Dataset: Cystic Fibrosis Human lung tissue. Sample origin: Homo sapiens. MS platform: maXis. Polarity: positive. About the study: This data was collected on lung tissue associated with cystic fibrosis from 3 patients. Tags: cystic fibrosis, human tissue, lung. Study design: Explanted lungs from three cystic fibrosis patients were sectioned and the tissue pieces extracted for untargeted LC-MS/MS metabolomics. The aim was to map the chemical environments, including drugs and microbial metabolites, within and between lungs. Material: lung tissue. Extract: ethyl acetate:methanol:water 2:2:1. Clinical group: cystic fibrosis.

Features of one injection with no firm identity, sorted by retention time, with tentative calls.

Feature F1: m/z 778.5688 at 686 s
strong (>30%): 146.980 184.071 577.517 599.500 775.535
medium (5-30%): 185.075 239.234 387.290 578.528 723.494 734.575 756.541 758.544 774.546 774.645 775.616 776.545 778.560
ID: Best ion formula, uncertain: C43H82NNaO7P+. A better scan would help confirm this.

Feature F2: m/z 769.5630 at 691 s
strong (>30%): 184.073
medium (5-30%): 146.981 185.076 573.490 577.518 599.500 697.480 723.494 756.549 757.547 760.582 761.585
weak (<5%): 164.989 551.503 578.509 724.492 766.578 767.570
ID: A weak lead: SM 36:1;O2, C41H83N2O6P, [M+K]+. Another ion of the same compound would help confirm this. Estimated probability 0.62.

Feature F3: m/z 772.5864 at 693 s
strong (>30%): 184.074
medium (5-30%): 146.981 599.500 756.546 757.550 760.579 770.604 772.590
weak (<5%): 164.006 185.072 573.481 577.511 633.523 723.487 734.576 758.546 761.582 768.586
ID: Best ion formula, uncertain: C43H83NO8P+. A better scan would help confirm this. Estimated probability 0.72.

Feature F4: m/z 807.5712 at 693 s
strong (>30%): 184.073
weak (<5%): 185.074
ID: Probably PC 38:6, C46H80NO8P, as [M+H]+. What was isolated is the M+1 isotope of that ion. Estimated probability 0.86.

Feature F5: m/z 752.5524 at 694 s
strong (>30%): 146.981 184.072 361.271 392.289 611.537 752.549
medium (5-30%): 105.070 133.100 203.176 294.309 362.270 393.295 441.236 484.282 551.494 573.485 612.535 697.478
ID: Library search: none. Candidate ion formulas, none certain: C41H80NNaO7P+ 0.15.

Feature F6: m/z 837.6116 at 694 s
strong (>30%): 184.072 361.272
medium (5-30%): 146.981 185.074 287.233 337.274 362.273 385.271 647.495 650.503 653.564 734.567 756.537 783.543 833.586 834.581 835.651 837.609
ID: Best ion formula, uncertain: C47H86N2O8P+.
Assigned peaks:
- 837.609: precursor
- 756.537: C41H77N2O8P+•
- 653.564: C40H78O4P+
- 361.272: C23H37O3+
- 337.274: C21H37O3+
- 287.233: C15H31N2O3+

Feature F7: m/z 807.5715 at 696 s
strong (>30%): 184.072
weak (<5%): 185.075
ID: Probably PC 38:6, C46H80NO8P, as [M+H]+. What was isolated is the M+1 isotope of that ion. Estimated probability 0.77.

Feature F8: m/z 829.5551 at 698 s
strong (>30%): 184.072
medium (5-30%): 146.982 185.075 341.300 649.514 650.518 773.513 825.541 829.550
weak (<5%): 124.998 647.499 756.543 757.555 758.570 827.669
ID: Probably PC 40:9, C48H78NO8P, as [M+H]+. What was isolated is the M+1 isotope of that ion. Estimated probability 0.86.

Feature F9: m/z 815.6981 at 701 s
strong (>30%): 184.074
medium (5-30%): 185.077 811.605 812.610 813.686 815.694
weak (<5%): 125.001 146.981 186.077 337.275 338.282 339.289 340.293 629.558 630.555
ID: C47H96N2O6P+; most likely C47H95N2O6P as [M+H]+. No structure assigned. A better scan would help confirm this. Estimated probability 0.84.
Assigned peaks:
- 815.694: precursor
- 339.289: C21H39O3+

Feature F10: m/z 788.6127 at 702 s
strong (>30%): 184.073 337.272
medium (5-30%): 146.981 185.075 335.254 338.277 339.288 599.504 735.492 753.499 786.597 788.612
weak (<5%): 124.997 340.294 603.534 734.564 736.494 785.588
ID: Best ion formula, uncertain: C44H87NO8P+. Estimated probability 0.65.
Assigned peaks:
- 788.612: precursor
- 734.564: C40H81NO8P+ loss of C4H6
- 603.534: C39H71O4+
- 339.288: C21H39O3+
- 337.272: C21H37O3+

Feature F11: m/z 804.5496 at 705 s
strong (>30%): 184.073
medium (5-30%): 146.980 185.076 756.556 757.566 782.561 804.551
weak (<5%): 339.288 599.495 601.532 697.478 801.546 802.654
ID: C46H79NO8P+; most likely C46H78NO8P as [M+H]+. No structure assigned. A better scan would help confirm this. Estimated probability 0.82.

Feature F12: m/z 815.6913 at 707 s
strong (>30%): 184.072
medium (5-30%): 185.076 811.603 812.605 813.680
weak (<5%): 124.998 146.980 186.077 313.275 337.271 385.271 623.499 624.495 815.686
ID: A weak lead: SM 42:2;O2, C47H93N2O6P, [M+H]+. What was isolated is the M+2 isotope of that ion. Estimated probability 0.67.

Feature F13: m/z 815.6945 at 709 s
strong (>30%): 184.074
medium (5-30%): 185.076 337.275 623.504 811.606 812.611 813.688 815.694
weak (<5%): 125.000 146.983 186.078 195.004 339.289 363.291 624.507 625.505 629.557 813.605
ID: Best ion formula, uncertain: C47H96N2O6P+. A better scan would help confirm this.

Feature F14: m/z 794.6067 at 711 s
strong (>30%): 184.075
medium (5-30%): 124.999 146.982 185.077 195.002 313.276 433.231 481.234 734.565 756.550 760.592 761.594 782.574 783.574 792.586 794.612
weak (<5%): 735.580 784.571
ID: Probably PC O-38:5, C46H84NO7P, as [M+H]+. Estimated probability 0.85.
Assigned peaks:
- 794.612: precursor
- 433.231: C21H38O7P+

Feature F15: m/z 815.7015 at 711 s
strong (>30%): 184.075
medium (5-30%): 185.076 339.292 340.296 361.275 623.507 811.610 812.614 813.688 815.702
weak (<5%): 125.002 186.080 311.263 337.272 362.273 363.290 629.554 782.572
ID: Probably SM 42:1;O2, C47H95N2O6P, as [M+H]+. Estimated probability 0.84.
Assigned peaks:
- 815.702: precursor
- 623.507: C33H72N2O6P+

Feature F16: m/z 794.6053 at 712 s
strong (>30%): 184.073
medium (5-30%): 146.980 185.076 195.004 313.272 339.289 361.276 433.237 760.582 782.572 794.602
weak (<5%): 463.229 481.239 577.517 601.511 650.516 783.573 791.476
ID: C46H85NO7P+; most likely C46H84NO7P as [M+H]+. No structure assigned. Estimated probability 0.97.
Assigned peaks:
- 794.602: precursor
- 577.517: C37H69O4+
- 339.289: C21H39O3+
- 313.272: C19H37O3+
- 195.004: C5H8O6P+

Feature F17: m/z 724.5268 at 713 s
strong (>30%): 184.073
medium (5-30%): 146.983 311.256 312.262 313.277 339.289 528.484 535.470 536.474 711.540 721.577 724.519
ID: Best ion formula, uncertain: C41H75NO7P+.
Assigned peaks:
- 724.519: precursor
- 535.470: C34H63O4+
- 339.289: C21H39O3+
- 313.277: C22H35N+•
- 311.256: C19H35O3+

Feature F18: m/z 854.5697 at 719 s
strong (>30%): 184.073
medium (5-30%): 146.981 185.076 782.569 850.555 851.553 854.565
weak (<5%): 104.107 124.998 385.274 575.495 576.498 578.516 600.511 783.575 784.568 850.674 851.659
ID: Probably PC 42:10, C50H80NO8P, as [M+H]+. A better scan would help confirm this. Estimated probability 0.89.

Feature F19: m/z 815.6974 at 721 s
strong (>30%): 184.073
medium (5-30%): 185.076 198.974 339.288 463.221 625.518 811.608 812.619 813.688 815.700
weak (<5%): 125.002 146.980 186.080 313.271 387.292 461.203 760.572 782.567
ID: Best ion formula, uncertain: C47H96N2O6P+. Estimated probability 0.58.
Assigned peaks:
- 815.700: precursor
- 339.288: C21H39O3+

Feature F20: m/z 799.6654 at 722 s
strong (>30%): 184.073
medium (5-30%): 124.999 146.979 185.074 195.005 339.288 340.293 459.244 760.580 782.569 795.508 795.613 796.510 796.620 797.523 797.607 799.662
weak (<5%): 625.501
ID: Probably SM 41:2;O2, C46H91N2O6P, as [M+H]+. Estimated probability 0.88.
Assigned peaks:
- 799.662: precursor
- 339.288: C21H39O3+
- 195.005: C5H8O6P+

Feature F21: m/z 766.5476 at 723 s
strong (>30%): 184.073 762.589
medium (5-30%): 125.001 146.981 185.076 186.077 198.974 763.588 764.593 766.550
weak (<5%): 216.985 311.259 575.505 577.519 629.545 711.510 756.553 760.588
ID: Best ion formula, uncertain: C40H79NO10P+. What was isolated is the M+2 isotope of that ion. Estimated probability 0.50.

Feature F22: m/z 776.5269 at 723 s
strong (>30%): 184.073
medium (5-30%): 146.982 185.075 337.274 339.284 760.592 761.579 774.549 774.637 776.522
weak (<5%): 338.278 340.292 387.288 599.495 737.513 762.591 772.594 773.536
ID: C44H75NO8P+; most likely C44H74NO8P as [M+H]+. No structure assigned. A better scan would help confirm this. Estimated probability 0.89.
Assigned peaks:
- 776.522: precursor
- 737.513: C42H74O8P+ loss of C2HN
- 387.288: C25H39O3+
- 337.274: C21H37O3+

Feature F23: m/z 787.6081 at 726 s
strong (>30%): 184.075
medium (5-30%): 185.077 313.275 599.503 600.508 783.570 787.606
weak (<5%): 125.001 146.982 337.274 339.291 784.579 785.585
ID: Ion formula C44H85NO8P+; adduct and structure open. What was isolated is the M+1 isotope of that ion. Estimated probability 0.92.

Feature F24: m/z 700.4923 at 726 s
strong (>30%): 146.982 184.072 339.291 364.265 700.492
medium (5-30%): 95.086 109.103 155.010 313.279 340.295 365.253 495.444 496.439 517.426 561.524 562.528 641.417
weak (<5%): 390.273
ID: C38H71NO8P+; most likely C38H70NO8P as [M+H]+. No structure assigned. A better scan would help confirm this. Estimated probability 0.88.
Assigned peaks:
- 700.492: precursor
- 641.417: C35H62O8P+ loss of C3H9N
- 561.524: C37H69O3+
- 495.444: C34H57NO+•
- 364.265: C25H34NO+
- 339.291: C24H37N+•
- 155.010: C3H8O5P+
- 95.086: C7H11+

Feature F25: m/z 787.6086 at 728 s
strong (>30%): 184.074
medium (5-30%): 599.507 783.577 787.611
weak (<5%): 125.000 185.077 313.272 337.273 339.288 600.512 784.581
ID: Ion formula C44H85NO8P+; adduct and structure open. Likely class: Glycerophospholipids. What was isolated is the M+1 isotope of that ion. Estimated probability 0.97.
